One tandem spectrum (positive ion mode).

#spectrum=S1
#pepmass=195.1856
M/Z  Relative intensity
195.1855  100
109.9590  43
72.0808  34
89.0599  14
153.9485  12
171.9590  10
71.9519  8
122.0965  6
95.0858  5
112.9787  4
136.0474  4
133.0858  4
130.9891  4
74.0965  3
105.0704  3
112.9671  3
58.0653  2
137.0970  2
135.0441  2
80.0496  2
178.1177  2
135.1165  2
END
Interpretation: Tentative composition C12H23N2+. This spectrum alone may not be enough to confirm it. tR 7.1 min.

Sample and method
Source given for the study: Cyanobacteria
Mass spectrometer: Q Exactive
Preparation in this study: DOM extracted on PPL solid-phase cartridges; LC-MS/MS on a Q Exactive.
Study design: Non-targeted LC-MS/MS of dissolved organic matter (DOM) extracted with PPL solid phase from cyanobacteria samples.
Material: dissolved organic matter PPL extract
Extract: PPL solid phase extraction
Project: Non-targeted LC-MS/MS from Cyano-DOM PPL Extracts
